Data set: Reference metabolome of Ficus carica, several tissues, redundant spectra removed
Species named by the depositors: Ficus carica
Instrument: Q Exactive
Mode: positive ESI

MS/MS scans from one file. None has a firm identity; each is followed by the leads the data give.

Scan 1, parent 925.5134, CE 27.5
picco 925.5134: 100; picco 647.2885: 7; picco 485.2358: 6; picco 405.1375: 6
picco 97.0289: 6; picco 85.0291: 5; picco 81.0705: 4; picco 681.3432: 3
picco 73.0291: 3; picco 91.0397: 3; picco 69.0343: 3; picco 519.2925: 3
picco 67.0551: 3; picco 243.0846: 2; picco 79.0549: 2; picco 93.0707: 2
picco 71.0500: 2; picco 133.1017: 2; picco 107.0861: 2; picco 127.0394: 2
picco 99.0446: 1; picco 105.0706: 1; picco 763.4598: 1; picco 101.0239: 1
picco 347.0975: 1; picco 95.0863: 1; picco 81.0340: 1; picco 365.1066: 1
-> Ion formula probably C46H78NaO17+. Confidence 0.56.
Assigned peaks: m/z 67.0551 C5H7+ | m/z 69.0343 C4H5O+ | m/z 71.0500 C4H7O+ | m/z 73.0291 C3H5O2+ | m/z 79.0549 C6H7+ | m/z 81.0340 C5H5O+ | m/z 81.0705 C6H9+ | m/z 85.0291 C4H5O2+ | m/z 91.0397 C3H7O3+ | m/z 93.0707 C7H9+ | m/z 95.0863 C7H11+ | m/z 97.0289 C5H5O2+ | m/z 99.0446 C5H7O2+ | m/z 101.0239 C4H5O3+ | m/z 105.0706 C8H9+ | m/z 107.0861 C8H11+ | m/z 127.0394 C6H7O3+ | m/z 133.1017 C10H13+ | m/z 243.0846 C9H16NaO6+ | m/z 347.0975 C14H19O10+ | m/z 365.1066 C12H22NaO11+ | m/z 405.1375 C15H26NaO11+ | m/z 485.2358 C22H38NaO10+ | m/z 519.2925 C27H44NaO8+ | m/z 647.2885 C28H48NaO15+ | m/z 763.4598 C40H68NaO12+ (loss of C6H10O5) | m/z 925.5134 C46H78NaO17+ precursor

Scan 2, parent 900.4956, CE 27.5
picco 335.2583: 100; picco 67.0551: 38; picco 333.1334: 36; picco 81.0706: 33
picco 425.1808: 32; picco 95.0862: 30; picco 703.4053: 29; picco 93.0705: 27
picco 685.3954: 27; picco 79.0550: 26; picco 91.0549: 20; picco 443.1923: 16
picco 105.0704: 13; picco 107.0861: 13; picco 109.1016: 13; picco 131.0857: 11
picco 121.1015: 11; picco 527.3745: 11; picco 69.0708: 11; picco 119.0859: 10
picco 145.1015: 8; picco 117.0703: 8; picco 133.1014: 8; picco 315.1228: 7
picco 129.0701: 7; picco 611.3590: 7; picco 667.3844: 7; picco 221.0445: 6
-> Ion C45H74NO17+, likely [M+NH4]+ of C45H70O17; structure open. Confidence 0.77.
Assigned peaks: m/z 67.0551 C5H7+ | m/z 69.0708 C5H9+ | m/z 79.0550 C6H7+ | m/z 81.0706 C6H9+ | m/z 91.0549 C7H7+ | m/z 93.0705 C7H9+ | m/z 95.0862 C7H11+ | m/z 105.0704 C8H9+ | m/z 107.0861 C8H11+ | m/z 109.1016 C8H13+ | m/z 117.0703 C9H9+ | m/z 119.0859 C9H11+ | m/z 121.1015 C9H13+ | m/z 129.0701 C10H9+ | m/z 131.0857 C10H11+ | m/z 133.1014 C10H13+ | m/z 145.1015 C11H13+ | m/z 221.0445 C11H9O5+ | m/z 315.1228 C18H19O5+ | m/z 333.1334 C18H21O6+ | m/z 335.2583 C21H35O3+ | m/z 425.1808 C21H29O9+ | m/z 443.1923 C21H31O10+ | m/z 527.3745 C33H51O5+ | m/z 703.4053 C39H59O11+ (loss of C6H15NO6)

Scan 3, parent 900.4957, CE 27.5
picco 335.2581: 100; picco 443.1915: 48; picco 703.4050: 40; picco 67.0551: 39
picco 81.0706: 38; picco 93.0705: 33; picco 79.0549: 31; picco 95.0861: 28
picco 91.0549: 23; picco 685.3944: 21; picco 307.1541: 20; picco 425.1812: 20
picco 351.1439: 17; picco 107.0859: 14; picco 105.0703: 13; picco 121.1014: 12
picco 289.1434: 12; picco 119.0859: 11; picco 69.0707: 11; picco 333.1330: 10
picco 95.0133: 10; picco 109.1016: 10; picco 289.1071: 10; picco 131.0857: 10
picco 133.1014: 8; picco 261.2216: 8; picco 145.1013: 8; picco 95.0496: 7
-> Ion C45H74NO17+, likely [M+NH4]+ of C45H70O17; structure open. Confidence 0.75.
Assigned peaks: m/z 67.0551 C5H7+ | m/z 69.0707 C5H9+ | m/z 79.0549 C6H7+ | m/z 81.0706 C6H9+ | m/z 91.0549 C7H7+ | m/z 93.0705 C7H9+ | m/z 95.0133 C5H3O2+ | m/z 95.0496 C6H7O+ | m/z 95.0861 C7H11+ | m/z 105.0703 C8H9+ | m/z 107.0859 C8H11+ | m/z 109.1016 C8H13+ | m/z 119.0859 C9H11+ | m/z 121.1014 C9H13+ | m/z 131.0857 C10H11+ | m/z 133.1014 C10H13+ | m/z 145.1013 C11H13+ | m/z 261.2216 C18H29O+ | m/z 289.1071 C16H17O5+ | m/z 289.1434 C17H21O4+ | m/z 307.1541 C17H23O5+ | m/z 333.1330 C18H21O6+ | m/z 335.2581 C21H35O3+ | m/z 351.1439 C18H23O7+ | m/z 425.1812 C21H29O9+ | m/z 443.1915 C21H31O10+ | m/z 703.4050 C39H59O11+ (loss of C6H15NO6)

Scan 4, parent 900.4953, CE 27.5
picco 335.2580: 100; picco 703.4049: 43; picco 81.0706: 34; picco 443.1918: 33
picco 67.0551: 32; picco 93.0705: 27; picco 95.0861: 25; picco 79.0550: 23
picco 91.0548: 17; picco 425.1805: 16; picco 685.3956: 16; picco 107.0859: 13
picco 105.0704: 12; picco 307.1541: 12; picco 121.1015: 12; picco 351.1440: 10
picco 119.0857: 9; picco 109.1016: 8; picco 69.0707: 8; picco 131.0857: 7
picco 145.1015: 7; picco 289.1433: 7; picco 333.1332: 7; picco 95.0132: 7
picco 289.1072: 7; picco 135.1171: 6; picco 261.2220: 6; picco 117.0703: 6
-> Ion C45H74NO17+, likely [M+NH4]+ of C45H70O17; structure open. Confidence 0.75.
Assigned peaks: m/z 67.0551 C5H7+ | m/z 69.0707 C5H9+ | m/z 79.0550 C6H7+ | m/z 81.0706 C6H9+ | m/z 91.0548 C7H7+ | m/z 93.0705 C7H9+ | m/z 95.0132 C5H3O2+ | m/z 95.0861 C7H11+ | m/z 105.0704 C8H9+ | m/z 107.0859 C8H11+ | m/z 109.1016 C8H13+ | m/z 117.0703 C9H9+ | m/z 119.0857 C9H11+ | m/z 121.1015 C9H13+ | m/z 131.0857 C10H11+ | m/z 135.1171 C10H15+ | m/z 145.1015 C11H13+ | m/z 261.2220 C18H29O+ | m/z 289.1072 C16H17O5+ | m/z 289.1433 C17H21O4+ | m/z 307.1541 C17H23O5+ | m/z 333.1332 C18H21O6+ | m/z 335.2580 C21H35O3+ | m/z 351.1440 C18H23O7+ | m/z 425.1805 C21H29O9+ | m/z 443.1918 C21H31O10+ | m/z 703.4049 C39H59O11+ (loss of C6H15NO6)

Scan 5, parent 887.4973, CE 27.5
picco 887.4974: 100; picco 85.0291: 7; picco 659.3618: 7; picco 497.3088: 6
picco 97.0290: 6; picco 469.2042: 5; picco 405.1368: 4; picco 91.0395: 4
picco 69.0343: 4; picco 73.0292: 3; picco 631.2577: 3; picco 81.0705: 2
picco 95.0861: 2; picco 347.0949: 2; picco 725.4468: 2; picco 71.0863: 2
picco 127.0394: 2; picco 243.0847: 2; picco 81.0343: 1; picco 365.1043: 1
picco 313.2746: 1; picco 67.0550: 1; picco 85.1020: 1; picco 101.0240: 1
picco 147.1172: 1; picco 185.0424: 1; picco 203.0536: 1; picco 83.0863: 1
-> Ion C43H76NaO17+, likely [M+Na]+ of C43H76O17; structure open. Confidence 0.76.
Assigned peaks: m/z 67.0550 C5H7+ | m/z 69.0343 C4H5O+ | m/z 71.0863 C5H11+ | m/z 73.0292 C3H5O2+ | m/z 81.0343 C5H5O+ | m/z 81.0705 C6H9+ | m/z 83.0863 C6H11+ | m/z 85.0291 C4H5O2+ | m/z 85.1020 C6H13+ | m/z 91.0395 C3H7O3+ | m/z 95.0861 C7H11+ | m/z 97.0290 C5H5O2+ | m/z 101.0240 C4H5O3+ | m/z 127.0394 C6H7O3+ | m/z 147.1172 C11H15+ | m/z 185.0424 C6H10NaO5+ | m/z 203.0536 C6H12NaO6+ | m/z 243.0847 C9H16NaO6+ | m/z 313.2746 C19H37O3+ | m/z 347.0949 C12H20NaO10+ | m/z 405.1368 C15H26NaO11+ | m/z 469.2042 C21H34NaO10+ | m/z 497.3088 C25H46NaO8+ | m/z 631.2577 C27H44NaO15+ | m/z 659.3618 C31H56NaO13+ | m/z 725.4468 C37H66NaO12+ (loss of C6H10O5) | m/z 887.4974 C43H76NaO17+ precursor

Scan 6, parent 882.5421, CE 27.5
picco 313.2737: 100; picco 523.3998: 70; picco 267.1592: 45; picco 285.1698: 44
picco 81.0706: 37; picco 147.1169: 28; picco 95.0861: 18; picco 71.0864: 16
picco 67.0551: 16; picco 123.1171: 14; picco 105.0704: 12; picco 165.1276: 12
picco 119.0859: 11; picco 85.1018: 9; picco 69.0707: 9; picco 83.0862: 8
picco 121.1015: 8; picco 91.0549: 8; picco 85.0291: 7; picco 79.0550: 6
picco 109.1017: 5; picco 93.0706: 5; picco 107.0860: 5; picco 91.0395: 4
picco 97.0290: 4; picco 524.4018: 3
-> Ion C43H80NO17+, likely [M+NH4]+ of C43H76O17; structure open. Confidence 0.81.
Assigned peaks: m/z 67.0551 C5H7+ | m/z 69.0707 C5H9+ | m/z 71.0864 C5H11+ | m/z 79.0550 C6H7+ | m/z 81.0706 C6H9+ | m/z 83.0862 C6H11+ | m/z 85.0291 C4H5O2+ | m/z 85.1018 C6H13+ | m/z 91.0395 C3H7O3+ | m/z 91.0549 C7H7+ | m/z 93.0706 C7H9+ | m/z 95.0861 C7H11+ | m/z 105.0704 C8H9+ | m/z 107.0860 C8H11+ | m/z 109.1017 C8H13+ | m/z 119.0859 C9H11+ | m/z 121.1015 C9H13+ | m/z 123.1171 C9H15+ | m/z 147.1169 C11H15+ | m/z 165.1276 C11H17O+ | m/z 267.1592 C15H23O4+ | m/z 285.1698 C15H25O5+ | m/z 313.2737 C19H37O3+ | m/z 523.3998 C31H55O6+

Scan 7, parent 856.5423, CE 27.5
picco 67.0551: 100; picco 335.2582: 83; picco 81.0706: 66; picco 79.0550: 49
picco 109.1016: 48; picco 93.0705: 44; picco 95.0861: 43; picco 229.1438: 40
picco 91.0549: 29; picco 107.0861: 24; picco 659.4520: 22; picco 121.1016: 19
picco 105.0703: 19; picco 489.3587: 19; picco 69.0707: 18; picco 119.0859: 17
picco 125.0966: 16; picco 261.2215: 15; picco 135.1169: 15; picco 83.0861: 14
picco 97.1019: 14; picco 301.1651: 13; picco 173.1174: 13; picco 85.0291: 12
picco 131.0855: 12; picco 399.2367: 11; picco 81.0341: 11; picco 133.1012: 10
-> Low-mass fragments fit 173.1174 C9H17O3+, 135.1169 C10H15+, 133.1012 C10H13+, 131.0855 C10H11+, 125.0966 C8H13O+, 121.1016 C9H13+, 119.0859 C9H11+, 109.1016 C8H13+, 107.0861 C8H11+, 105.0703 C8H9+, 97.1019 C7H13+, 95.0861 C7H11+, 93.0705 C7H9+, 91.0549 C7H7+, 85.0291 C4H5O2+, 83.0861 C6H11+, 81.0341 C5H5O+.

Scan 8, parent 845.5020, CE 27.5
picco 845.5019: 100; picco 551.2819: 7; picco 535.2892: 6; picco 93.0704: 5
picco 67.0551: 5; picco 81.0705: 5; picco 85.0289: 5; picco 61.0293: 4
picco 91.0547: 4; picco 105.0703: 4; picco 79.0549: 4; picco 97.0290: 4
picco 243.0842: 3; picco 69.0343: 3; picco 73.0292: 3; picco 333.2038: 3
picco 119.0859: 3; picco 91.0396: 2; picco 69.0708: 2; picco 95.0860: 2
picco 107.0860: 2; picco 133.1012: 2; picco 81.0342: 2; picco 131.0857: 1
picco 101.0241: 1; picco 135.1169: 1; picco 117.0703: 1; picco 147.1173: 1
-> Low-mass fragments fit 147.1173 C11H15+, 135.1169 C10H15+, 133.1012 C10H13+, 131.0857 C10H11+, 119.0859 C9H11+, 117.0703 C9H9+, 107.0860 C8H11+, 105.0703 C8H9+, 97.0290 C5H5O2+, 95.0860 C7H11+, 93.0704 C7H9+, 91.0547 C7H7+, 91.0396 C3H7O3+, 85.0289 C4H5O2+, 81.0705 C6H9+.

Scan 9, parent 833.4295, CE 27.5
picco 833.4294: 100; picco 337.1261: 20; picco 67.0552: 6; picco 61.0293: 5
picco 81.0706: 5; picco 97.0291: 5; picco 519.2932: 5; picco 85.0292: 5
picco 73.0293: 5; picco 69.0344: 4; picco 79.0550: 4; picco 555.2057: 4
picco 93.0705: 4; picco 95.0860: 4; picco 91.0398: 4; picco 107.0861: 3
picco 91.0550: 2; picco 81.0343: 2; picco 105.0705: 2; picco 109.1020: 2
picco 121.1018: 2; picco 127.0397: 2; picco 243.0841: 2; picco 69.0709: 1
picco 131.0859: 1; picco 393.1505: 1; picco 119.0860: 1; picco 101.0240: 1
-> Ion C42H66NaO15+, likely [M+Na]+ of C42H66O15; structure open. Confidence 0.76.
Assigned peaks: m/z 61.0293 C2H5O2+ | m/z 67.0552 C5H7+ | m/z 69.0344 C4H5O+ | m/z 69.0709 C5H9+ | m/z 73.0293 C3H5O2+ | m/z 79.0550 C6H7+ | m/z 81.0343 C5H5O+ | m/z 81.0706 C6H9+ | m/z 85.0292 C4H5O2+ | m/z 91.0398 C3H7O3+ | m/z 91.0550 C7H7+ | m/z 93.0705 C7H9+ | m/z 95.0860 C7H11+ | m/z 97.0291 C5H5O2+ | m/z 101.0240 C4H5O3+ | m/z 105.0705 C8H9+ | m/z 107.0861 C8H11+ | m/z 109.1020 C8H13+ | m/z 119.0860 C9H11+ | m/z 121.1018 C9H13+ | m/z 127.0397 C6H7O3+ | m/z 131.0859 C10H11+ | m/z 243.0841 C9H16NaO6+ | m/z 337.1261 C15H22NaO7+ | m/z 393.1505 C27H21O3+ | m/z 519.2932 C27H44NaO8+ | m/z 555.2057 C24H36NaO13+ | m/z 833.4294 C42H66NaO15+ precursor

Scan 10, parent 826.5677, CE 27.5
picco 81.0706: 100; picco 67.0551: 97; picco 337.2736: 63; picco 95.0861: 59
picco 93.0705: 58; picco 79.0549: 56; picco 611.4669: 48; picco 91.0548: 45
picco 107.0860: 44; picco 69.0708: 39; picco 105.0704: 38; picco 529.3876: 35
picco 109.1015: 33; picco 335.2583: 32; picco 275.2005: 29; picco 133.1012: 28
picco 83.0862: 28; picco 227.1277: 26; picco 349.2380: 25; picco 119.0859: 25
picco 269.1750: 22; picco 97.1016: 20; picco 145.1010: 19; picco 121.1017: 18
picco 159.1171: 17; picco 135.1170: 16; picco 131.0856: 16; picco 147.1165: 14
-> Low-mass fragments fit 159.1171 C12H15+, 145.1010 C11H13+, 135.1170 C10H15+, 133.1012 C10H13+, 131.0856 C10H11+, 121.1017 C9H13+, 119.0859 C9H11+, 109.1015 C8H13+, 107.0860 C8H11+, 105.0704 C8H9+, 97.1016 C7H13+, 95.0861 C7H11+, 93.0705 C7H9+, 91.0548 C7H7+.

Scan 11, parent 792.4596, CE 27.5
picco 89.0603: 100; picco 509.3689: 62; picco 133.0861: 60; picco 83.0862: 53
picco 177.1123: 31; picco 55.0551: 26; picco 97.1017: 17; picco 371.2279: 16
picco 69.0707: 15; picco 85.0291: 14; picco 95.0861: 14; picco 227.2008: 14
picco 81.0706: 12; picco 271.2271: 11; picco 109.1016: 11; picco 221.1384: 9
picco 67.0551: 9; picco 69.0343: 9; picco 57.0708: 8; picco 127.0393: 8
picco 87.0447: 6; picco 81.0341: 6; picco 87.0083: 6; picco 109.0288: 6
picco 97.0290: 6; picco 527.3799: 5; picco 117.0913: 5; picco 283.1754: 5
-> Low-mass fragments fit 133.0861 C6H13O3+, 127.0393 C6H7O3+, 109.1016 C8H13+, 109.0288 C6H5O2+, 97.1017 C7H13+, 97.0290 C5H5O2+, 95.0861 C7H11+, 89.0603 C4H9O2+, 87.0447 C4H7O2+, 87.0083 C3H3O3+, 81.0341 C5H5O+.

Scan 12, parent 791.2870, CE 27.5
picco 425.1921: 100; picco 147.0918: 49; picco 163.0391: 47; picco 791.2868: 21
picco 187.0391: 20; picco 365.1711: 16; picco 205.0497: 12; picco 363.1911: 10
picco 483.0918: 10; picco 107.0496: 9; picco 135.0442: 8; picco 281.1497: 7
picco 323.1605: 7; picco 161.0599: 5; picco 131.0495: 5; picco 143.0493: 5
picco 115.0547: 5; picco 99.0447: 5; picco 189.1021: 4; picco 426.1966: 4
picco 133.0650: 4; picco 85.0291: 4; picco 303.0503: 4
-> Low-mass fragments fit 147.0918 C9H11N2+, 107.0496 C7H7O+.

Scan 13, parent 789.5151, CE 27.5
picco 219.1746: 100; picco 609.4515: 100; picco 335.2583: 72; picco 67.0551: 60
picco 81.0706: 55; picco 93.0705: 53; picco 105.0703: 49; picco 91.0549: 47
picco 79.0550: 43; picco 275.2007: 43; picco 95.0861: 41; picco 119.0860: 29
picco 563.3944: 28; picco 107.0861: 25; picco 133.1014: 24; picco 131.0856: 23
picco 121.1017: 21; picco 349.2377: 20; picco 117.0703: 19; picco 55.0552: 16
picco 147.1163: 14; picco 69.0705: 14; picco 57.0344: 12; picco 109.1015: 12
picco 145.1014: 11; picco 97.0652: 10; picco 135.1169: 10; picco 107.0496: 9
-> Losses from the precursor: C6H12O6 to 609.4515. Low-mass fragments fit 145.1014 C11H13+, 135.1169 C10H15+, 133.1014 C10H13+, 131.0856 C10H11+, 121.1017 C9H13+, 119.0860 C9H11+, 117.0703 C9H9+, 109.1015 C8H13+, 107.0861 C8H11+, 107.0496 C7H7O+, 105.0703 C8H9+, 97.0652 C6H9O+, 95.0861 C7H11+, 93.0705 C7H9+, 91.0549 C7H7+, 69.0705 C5H9+.

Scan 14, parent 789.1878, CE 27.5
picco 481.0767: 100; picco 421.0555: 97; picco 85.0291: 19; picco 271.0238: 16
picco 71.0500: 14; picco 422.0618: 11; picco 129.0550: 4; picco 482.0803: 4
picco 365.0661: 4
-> Ion formula probably C36H37O20+. Confidence 0.73.
Assigned peaks: m/z 71.0500 C4H7O+ | m/z 85.0291 C4H5O2+ | m/z 129.0550 C6H9O3+ | m/z 421.0555 C22H13O9+ | m/z 481.0767 C24H17O11+

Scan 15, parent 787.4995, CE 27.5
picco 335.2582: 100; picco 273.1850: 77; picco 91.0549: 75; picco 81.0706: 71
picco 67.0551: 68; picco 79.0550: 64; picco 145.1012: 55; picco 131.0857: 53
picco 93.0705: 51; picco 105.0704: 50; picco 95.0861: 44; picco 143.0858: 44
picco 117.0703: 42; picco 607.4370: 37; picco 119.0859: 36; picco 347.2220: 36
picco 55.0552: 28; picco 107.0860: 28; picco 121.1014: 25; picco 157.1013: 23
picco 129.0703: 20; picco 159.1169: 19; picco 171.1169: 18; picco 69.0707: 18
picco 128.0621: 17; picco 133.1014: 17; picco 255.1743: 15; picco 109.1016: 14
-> Losses from the precursor: C6H12O6 to 607.4370. Low-mass fragments fit 171.1169 C13H15+, 159.1169 C12H15+, 157.1013 C12H13+, 145.1012 C11H13+, 143.0858 C11H11+, 133.1014 C10H13+, 131.0857 C10H11+, 129.0703 C10H9+, 121.1014 C9H13+, 119.0859 C9H11+, 117.0703 C9H9+, 109.1016 C8H13+, 107.0860 C8H11+, 105.0704 C8H9+, 95.0861 C7H11+, 93.0705 C7H9+, 91.0549 C7H7+.

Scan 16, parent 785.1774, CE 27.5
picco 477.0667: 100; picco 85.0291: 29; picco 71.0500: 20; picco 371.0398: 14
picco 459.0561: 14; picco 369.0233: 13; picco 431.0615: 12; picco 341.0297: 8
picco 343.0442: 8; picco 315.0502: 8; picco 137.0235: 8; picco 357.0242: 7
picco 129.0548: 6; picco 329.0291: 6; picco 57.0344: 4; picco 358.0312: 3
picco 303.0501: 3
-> Ion C33H37O22+, likely [M+H]+ of C33H36O22; structure open. Likely class: Flavonoids. Confidence 0.89.
Assigned peaks: m/z 57.0344 C3H5O+ | m/z 71.0500 C4H7O+ | m/z 85.0291 C4H5O2+ | m/z 129.0548 C6H9O3+ | m/z 137.0235 C7H5O3+ | m/z 315.0502 C16H11O7+ | m/z 329.0291 C16H9O8+ | m/z 341.0297 C17H9O8+ | m/z 357.0242 C17H9O9+ | m/z 371.0398 C18H11O9+ | m/z 431.0615 C20H15O11+ | m/z 459.0561 C21H15O12+ | m/z 477.0667 C21H17O13+

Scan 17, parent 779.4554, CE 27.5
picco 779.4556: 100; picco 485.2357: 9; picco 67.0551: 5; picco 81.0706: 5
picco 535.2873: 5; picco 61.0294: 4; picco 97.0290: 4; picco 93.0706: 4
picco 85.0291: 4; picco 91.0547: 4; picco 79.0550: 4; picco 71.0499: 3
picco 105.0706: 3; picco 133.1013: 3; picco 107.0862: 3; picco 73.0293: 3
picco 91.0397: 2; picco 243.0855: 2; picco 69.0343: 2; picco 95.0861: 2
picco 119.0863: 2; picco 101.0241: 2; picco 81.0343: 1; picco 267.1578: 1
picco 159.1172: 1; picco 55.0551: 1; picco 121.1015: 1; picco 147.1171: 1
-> Low-mass fragments fit 159.1172 C12H15+, 147.1171 C11H15+, 133.1013 C10H13+, 121.1015 C9H13+, 107.0862 C8H11+, 97.0290 C5H5O2+, 95.0861 C7H11+, 93.0706 C7H9+, 91.0547 C7H7+, 91.0397 C3H7O3+.

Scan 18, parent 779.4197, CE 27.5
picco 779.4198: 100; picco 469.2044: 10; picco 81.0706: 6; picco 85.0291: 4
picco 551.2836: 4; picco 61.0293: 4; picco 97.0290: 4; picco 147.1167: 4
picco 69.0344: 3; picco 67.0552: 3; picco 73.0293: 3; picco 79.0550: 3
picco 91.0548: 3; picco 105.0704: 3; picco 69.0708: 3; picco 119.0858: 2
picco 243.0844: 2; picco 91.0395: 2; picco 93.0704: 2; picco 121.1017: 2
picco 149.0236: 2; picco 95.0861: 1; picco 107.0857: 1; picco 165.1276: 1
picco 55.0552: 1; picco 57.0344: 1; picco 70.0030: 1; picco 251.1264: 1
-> Low-mass fragments fit 165.1276 C11H17O+, 147.1167 C11H15+, 121.1017 C9H13+, 119.0858 C9H11+, 107.0857 C8H11+, 105.0704 C8H9+, 97.0290 C5H5O2+, 95.0861 C7H11+, 93.0704 C7H9+, 91.0548 C7H7+, 91.0395 C3H7O3+, 85.0291 C4H5O2+.

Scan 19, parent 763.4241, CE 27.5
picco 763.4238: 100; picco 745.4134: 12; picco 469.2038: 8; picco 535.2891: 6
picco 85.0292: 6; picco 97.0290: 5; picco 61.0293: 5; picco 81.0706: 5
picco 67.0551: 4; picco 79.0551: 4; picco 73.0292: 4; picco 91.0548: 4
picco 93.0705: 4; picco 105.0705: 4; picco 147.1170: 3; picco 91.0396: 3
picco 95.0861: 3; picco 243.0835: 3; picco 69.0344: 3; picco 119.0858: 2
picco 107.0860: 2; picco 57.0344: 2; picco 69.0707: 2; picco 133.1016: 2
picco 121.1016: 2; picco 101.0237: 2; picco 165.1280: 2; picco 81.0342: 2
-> Ion formula probably C39H64NaO13+. Confidence 0.56.
Assigned peaks: m/z 57.0344 C3H5O+ | m/z 61.0293 C2H5O2+ | m/z 67.0551 C5H7+ | m/z 69.0344 C4H5O+ | m/z 69.0707 C5H9+ | m/z 73.0292 C3H5O2+ | m/z 79.0551 C6H7+ | m/z 81.0342 C5H5O+ | m/z 81.0706 C6H9+ | m/z 85.0292 C4H5O2+ | m/z 91.0396 C3H7O3+ | m/z 91.0548 C7H7+ | m/z 93.0705 C7H9+ | m/z 95.0861 C7H11+ | m/z 97.0290 C5H5O2+ | m/z 101.0237 C4H5O3+ | m/z 105.0705 C8H9+ | m/z 107.0860 C8H11+ | m/z 119.0858 C9H11+ | m/z 121.1016 C9H13+ | m/z 133.1016 C10H13+ | m/z 147.1170 C11H15+ | m/z 165.1280 C11H17O+ | m/z 243.0835 C9H16NaO6+ | m/z 469.2038 C21H34NaO10+ | m/z 535.2891 C27H44NaO9+ | m/z 745.4134 C39H62NaO12+ (loss of H2O) | m/z 763.4238 C39H64NaO13+ precursor
